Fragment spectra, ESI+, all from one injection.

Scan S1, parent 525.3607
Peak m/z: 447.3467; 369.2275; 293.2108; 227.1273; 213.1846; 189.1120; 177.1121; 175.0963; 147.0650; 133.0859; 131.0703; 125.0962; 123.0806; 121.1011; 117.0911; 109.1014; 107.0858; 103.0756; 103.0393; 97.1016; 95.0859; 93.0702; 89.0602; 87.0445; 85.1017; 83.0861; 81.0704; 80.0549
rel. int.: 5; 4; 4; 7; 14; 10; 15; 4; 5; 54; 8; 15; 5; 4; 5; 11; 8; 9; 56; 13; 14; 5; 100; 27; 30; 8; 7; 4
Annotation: Best ion formula, uncertain: C26H53O10+. This ion alone may not settle the call. Observed at 5.3 min.
Annotated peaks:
  81.0704: C6H9+
  83.0861: C6H11+
  85.1017: C6H13+
  87.0445: C4H7O2+
  89.0602: C4H9O2+
  93.0702: C7H9+
  95.0859: C7H11+
  97.1016: C7H13+
  103.0393: C4H7O3+
  103.0756: C5H11O2+
  107.0858: C8H11+
  109.1014: C8H13+
  117.0911: C6H13O2+
  121.1011: C9H13+
  131.0703: C6H11O3+
  133.0859: C6H13O3+
  147.0650: C6H11O4+
  175.0963: C8H15O4+
  177.1121: C8H17O4+
  189.1120: C9H17O4+
  213.1846: C13H25O2+
  227.1273: C12H19O4+

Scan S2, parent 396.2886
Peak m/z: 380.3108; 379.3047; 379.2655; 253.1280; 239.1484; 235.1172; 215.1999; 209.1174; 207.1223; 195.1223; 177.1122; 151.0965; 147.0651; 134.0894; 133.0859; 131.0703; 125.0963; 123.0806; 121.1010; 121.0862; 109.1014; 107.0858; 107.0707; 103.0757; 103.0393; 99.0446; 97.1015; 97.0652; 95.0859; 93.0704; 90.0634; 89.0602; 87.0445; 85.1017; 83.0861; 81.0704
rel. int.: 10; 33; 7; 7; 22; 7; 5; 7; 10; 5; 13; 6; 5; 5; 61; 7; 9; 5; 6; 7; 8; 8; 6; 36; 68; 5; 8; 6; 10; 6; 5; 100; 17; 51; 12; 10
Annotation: Formula candidates: C19H43NO5P+ 0.17. Fragments with one fitting formula: 133.0859 C6H13O3+, 131.0703 C6H11O3+, 121.1010 C9H13+, 121.0862 C5H13O3+, 109.1014 C8H13+, 107.0858 C8H11+, 107.0707 C4H11O3+, 103.0757 C5H11O2+, 103.0393 C4H7O3+, 99.0446 C5H7O2+, 97.1015 C7H13+, 97.0652 C6H9O+, 95.0859 C7H11+, 93.0704 C7H9+, 89.0602 C4H9O2+, 87.0445 C4H7O2+, 85.1017 C6H13+, 83.0861 C6H11+, 81.0704 C6H9+. Often a marker: 133.0859 (polyethylene glycol unit), 89.0602 (polyethylene glycol unit); isomers are possible. Observed at 5.1 min.

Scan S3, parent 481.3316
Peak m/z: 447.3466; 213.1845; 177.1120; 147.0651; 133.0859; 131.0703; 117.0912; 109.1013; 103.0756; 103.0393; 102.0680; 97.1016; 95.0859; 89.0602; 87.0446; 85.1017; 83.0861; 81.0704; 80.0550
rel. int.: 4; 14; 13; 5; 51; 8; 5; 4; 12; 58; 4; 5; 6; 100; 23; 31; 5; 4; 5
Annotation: Fragments with one fitting formula: 133.0859 C6H13O3+, 131.0703 C6H11O3+, 103.0756 C5H11O2+, 103.0393 C4H7O3+, 95.0859 C7H11+, 89.0602 C4H9O2+, 87.0446 C4H7O2+, 85.1017 C6H13+. Often a marker: 133.0859 (polyethylene glycol unit), 89.0602 (polyethylene glycol unit); isomers are possible. Observed at 5.3 min.

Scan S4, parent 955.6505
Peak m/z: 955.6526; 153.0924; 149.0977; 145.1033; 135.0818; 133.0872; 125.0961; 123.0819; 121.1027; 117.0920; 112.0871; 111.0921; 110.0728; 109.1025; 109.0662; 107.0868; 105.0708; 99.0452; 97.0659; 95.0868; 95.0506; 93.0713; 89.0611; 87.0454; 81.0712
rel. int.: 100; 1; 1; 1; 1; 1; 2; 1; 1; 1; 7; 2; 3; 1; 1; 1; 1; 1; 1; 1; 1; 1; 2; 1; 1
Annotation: The ion is C47H96NaO17+. This ion alone may not settle the call. Observed at 5.8 min.

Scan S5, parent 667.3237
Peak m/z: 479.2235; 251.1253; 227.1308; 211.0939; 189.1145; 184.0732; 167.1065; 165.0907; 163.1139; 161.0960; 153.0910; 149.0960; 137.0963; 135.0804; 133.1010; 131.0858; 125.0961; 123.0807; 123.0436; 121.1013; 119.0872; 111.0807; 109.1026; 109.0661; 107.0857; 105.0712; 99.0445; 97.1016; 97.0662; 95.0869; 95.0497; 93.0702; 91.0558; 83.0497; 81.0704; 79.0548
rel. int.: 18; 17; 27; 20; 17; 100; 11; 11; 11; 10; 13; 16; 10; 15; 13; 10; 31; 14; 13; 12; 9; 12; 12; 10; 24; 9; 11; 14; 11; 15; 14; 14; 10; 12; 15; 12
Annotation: Fragments with one fitting formula: 149.0960 C10H13O+, 137.0963 C9H13O+, 135.0804 C9H11O+, 133.1010 C10H13+, 131.0858 C10H11+, 121.1013 C9H13+, 111.0807 C7H11O+, 107.0857 C8H11+, 99.0445 C5H7O2+, 97.1016 C7H13+, 95.0497 C6H7O+, 93.0702 C7H9+, 83.0497 C5H7O+, 81.0704 C6H9+, 79.0548 C6H7+. Observed at 4.6 min.

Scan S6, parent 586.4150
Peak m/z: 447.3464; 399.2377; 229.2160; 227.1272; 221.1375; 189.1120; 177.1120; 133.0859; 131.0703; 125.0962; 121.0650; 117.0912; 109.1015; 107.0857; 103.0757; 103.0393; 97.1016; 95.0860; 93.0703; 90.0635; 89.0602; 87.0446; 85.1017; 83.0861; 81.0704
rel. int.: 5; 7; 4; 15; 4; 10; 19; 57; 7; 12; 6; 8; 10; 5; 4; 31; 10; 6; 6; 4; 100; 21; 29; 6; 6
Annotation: Tentatively CCCCCCCCCCOCCOCCOCCOCCOCCOCCOCCOCCOCC(=O)O or a related isomer (C28H56O11, [M+NH4]+). Observed at 5.3 min.
Chance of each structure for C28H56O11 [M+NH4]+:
  CCCCCCCCCCOCCOCCOCCOCCOCCOCCOCCOCCOCC(=O)O 56%
  not listed 44%
Annotated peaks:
  81.0704: C6H9+
  83.0861: C6H11+
  85.1017: C6H13+
  87.0446: C4H7O2+
  89.0602: C4H9O2+
  93.0703: C7H9+
  95.0860: C7H11+
  97.1016: C7H13+
  103.0393: C4H7O3+
  103.0757: C5H11O2+
  107.0857: C8H11+
  109.1015: C8H13+
  117.0912: C6H13O2+
  121.0650: C8H9O+
  131.0703: C6H11O3+
  133.0859: C6H13O3+
  177.1120: C8H17O4+
  189.1120: C9H17O4+
  221.1375: C10H21O5+
  227.1272: C12H19O4+
  229.2160: C14H29O2+

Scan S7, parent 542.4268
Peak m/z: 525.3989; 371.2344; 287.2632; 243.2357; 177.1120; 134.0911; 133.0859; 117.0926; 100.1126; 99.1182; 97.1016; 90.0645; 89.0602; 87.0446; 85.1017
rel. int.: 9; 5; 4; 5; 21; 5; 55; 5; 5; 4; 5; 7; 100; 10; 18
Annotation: Tentatively CCCCCCCCCCCOCCOCCOCCOCCOCCOCCOCCOCCO or a related isomer (C27H56O9, [M+NH4]+). Likely class: Organooxygen compounds. Observed at 6.2 min.
Chance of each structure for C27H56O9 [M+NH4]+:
  CCCCCCCCCCCOCCOCCOCCOCCOCCOCCOCCOCCO 51%
  not listed 49%
Annotated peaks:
  85.1017: C6H13+
  87.0446: C4H7O2+
  89.0602: C4H9O2+
  97.1016: C7H13+
  133.0859: C6H13O3+
  177.1120: C8H17O4+
  525.3989: C27H57O9+

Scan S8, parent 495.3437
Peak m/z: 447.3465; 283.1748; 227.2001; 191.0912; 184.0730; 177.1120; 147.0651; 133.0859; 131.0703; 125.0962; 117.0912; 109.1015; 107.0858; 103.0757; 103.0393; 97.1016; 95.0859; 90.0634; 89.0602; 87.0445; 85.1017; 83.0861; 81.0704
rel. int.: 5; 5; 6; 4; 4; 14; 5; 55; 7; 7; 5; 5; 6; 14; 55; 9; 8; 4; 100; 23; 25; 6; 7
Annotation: Best ion formula, uncertain: C32H47O4+. The call may need more than this one scan. Observed at 5.4 min.
Annotated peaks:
  81.0704: C6H9+
  83.0861: C6H11+
  85.1017: C6H13+
  87.0445: C4H7O2+
  95.0859: C7H11+
  97.1016: C7H13+
  103.0393: C4H7O3+
  103.0757: C5H11O2+
  107.0858: C8H11+
  109.1015: C8H13+
  117.0912: C6H13O2+
  131.0703: C6H11O3+
  147.0651: C6H11O4+
  227.2001: C14H27O2+

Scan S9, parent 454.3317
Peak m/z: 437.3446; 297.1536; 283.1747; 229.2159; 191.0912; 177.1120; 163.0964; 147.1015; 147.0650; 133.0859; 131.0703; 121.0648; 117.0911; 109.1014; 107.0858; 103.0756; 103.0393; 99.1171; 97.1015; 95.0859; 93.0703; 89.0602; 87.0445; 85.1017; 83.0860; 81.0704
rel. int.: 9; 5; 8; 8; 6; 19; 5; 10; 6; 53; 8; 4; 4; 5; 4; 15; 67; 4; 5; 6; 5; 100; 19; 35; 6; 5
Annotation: Fragments with one fitting formula: 147.1015 C7H15O3+, 133.0859 C6H13O3+, 131.0703 C6H11O3+, 103.0756 C5H11O2+, 103.0393 C4H7O3+, 95.0859 C7H11+, 93.0703 C7H9+, 89.0602 C4H9O2+, 87.0445 C4H7O2+, 85.1017 C6H13+, 83.0860 C6H11+, 81.0704 C6H9+. Often a marker: 133.0859 (polyethylene glycol unit), 89.0602 (polyethylene glycol unit); isomers are possible. Observed at 5.3 min.

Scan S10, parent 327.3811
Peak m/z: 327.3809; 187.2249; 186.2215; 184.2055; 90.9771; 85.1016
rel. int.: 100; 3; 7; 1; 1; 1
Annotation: [M]+ of C22H48N; probably Didecyl-dimethylammonium, CCCCCCCCCC[N+](C)(C)CCCCCCCCCC or a near isomer. What was isolated is the M+1 isotope of that ion. Observed at 7.7 min.

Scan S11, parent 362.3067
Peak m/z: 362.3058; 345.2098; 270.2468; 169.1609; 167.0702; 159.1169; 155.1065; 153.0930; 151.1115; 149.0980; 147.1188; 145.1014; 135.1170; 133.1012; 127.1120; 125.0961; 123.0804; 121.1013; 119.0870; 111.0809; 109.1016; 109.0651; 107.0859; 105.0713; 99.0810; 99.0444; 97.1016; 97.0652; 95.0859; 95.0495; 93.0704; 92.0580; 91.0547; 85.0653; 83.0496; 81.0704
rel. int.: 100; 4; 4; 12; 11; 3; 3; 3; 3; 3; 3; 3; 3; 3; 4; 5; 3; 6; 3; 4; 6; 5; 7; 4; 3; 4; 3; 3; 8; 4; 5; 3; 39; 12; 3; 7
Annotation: Best ion formula, uncertain: C23H40NO2+. Observed at 4.5 min.
Annotated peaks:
  81.0704: C6H9+
  83.0496: C5H7O+
  85.0653: C5H9O+
  91.0547: C7H7+
  93.0704: C7H9+
  95.0495: C6H7O+
  95.0859: C7H11+
  97.0652: C6H9O+
  97.1016: C7H13+
  99.0444: C5H7O2+
  99.0810: C6H11O+
  107.0859: C8H11+
  109.0651: C7H9O+
  109.1016: C8H13+
  111.0809: C7H11O+
  121.1013: C9H13+
  127.1120: C8H15O+
  133.1012: C10H13+
  135.1170: C10H15+
  145.1014: C11H13+
  151.1115: C10H15O+
  155.1065: C9H15O2+
  159.1169: C12H15+
  362.3058: C23H40NO2+ precursor

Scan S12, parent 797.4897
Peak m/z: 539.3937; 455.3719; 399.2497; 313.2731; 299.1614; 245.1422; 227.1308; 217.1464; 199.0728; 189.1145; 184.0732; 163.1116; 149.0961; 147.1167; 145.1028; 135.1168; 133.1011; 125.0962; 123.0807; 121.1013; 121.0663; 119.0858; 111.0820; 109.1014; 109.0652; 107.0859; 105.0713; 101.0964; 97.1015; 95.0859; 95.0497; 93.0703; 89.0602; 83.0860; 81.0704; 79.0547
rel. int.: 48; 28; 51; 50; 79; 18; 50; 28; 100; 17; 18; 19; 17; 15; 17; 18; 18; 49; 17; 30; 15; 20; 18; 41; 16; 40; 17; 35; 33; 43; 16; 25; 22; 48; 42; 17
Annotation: [2M+H]+ of C18H39O7P; best candidate, uncertain: Tri(butoxyethyl)phosphate, CCCCOCCOP(=O)(OCCOCCCC)OCCOCCCC. This ion alone may not settle the call. Observed at 5.4 min.
Annotated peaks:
  79.0547: C6H7+
  81.0704: C6H9+
  83.0860: C6H11+
  89.0602: C4H9O2+
  93.0703: C7H9+
  95.0497: C6H7O+
  95.0859: C7H11+
  97.1015: C7H13+
  101.0964: C6H13O+
  107.0859: C8H11+
  109.0652: C7H9O+
  109.1014: C8H13+
  119.0858: C9H11+
  121.1013: C9H13+
  133.1011: C10H13+
  135.1168: C10H15+
  147.1167: C11H15+
  149.0961: C10H13O+
  163.1116: C11H15O+
  184.0732: C9H12O4+•
  199.0728: C6H16O5P+
  245.1422: C9H27O3P2+
  299.1614: C12H28O6P+
  313.2731: C19H37O3+
  399.2497: C18H40O7P+

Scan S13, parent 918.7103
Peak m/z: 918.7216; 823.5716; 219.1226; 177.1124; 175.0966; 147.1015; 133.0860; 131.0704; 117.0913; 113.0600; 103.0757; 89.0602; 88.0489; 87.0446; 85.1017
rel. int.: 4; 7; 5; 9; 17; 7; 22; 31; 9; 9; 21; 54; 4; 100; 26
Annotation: Fragments with one fitting formula: 147.1015 C7H15O3+, 133.0860 C6H13O3+, 131.0704 C6H11O3+, 117.0913 C6H13O2+, 113.0600 C6H9O2+, 103.0757 C5H11O2+, 89.0602 C4H9O2+, 87.0446 C4H7O2+, 85.1017 C6H13+. Often a marker: 133.0860 (polyethylene glycol unit), 89.0602 (polyethylene glycol unit); isomers are possible. Observed at 6.3 min.

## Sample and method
Listed for the study as a whole: Homo sapiens, environmental samples
MS platform: Orbitrap (Q-Exactive)
Study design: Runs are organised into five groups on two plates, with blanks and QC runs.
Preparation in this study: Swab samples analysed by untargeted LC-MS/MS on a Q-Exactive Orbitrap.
Material: swab
